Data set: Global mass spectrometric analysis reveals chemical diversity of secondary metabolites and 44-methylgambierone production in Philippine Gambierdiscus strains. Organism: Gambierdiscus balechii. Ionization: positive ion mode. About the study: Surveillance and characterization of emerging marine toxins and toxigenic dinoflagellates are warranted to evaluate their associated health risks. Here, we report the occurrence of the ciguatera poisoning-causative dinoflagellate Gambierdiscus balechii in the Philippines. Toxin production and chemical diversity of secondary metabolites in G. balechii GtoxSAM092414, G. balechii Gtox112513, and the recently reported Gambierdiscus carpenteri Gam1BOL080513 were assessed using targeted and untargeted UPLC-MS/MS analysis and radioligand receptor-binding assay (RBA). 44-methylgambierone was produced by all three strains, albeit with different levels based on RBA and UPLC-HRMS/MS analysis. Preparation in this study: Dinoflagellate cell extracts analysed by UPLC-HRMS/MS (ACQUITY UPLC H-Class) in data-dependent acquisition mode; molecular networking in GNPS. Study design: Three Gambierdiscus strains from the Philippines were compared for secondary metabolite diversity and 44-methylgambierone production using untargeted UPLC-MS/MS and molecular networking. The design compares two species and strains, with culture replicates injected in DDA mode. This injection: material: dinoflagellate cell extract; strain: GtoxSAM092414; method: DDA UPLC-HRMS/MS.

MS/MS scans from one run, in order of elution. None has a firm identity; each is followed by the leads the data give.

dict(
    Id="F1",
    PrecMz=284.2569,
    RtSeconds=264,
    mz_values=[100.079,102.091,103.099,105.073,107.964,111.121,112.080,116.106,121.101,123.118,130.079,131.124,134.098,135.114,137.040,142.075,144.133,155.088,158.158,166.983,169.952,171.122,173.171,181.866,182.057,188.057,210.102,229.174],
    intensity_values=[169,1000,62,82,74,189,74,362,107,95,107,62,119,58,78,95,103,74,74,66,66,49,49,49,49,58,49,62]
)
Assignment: Tentative composition C17H34NO2+.
Peaks:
  102.091 = C5H12NO+
  116.106 = C6H14NO+
  121.101 = C9H13+
  123.118 = C9H15+
  134.098 = C9H12N+

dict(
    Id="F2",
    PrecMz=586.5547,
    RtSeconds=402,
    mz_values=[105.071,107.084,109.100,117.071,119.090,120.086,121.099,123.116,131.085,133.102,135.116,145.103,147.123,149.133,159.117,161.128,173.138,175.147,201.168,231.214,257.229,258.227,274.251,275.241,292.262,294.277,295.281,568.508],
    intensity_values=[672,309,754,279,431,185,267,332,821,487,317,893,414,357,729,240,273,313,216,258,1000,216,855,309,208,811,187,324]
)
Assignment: Tentative composition C39H72NO2+.
Peaks:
  105.071 = C8H9+
  109.100 = C8H13+
  117.071 = C9H9+
  123.116 = C9H15+
  131.085 = C10H11+
  133.102 = C10H13+
  135.116 = C10H15+
  145.103 = C11H13+
  149.133 = C11H17+
  159.117 = C12H15+
  175.147 = C13H19+
  257.229 = C19H29+
  274.251 = C19H32N+
  292.262 = C19H34NO+
  294.277 = C19H36NO+

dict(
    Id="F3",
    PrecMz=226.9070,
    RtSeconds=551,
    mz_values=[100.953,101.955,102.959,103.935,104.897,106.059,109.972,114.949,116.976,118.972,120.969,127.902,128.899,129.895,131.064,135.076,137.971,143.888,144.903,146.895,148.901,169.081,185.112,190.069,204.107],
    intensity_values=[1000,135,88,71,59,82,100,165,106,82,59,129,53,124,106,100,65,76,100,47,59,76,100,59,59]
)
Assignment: Reads as inorganic or metal-containing ion.

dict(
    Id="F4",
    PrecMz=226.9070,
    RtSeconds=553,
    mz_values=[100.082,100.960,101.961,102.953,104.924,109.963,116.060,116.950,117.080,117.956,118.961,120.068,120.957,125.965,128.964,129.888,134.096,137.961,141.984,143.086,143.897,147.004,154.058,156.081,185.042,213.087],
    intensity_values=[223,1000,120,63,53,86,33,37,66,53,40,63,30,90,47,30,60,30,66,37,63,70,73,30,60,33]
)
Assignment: Reads as inorganic or metal-containing ion.

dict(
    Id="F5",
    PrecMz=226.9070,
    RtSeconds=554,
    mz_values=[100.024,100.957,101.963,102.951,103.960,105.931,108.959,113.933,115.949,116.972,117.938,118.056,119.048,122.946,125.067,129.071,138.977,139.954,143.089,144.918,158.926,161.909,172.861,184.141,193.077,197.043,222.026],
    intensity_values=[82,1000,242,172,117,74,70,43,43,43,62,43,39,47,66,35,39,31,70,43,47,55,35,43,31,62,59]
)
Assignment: Reads as inorganic or metal-containing ion.
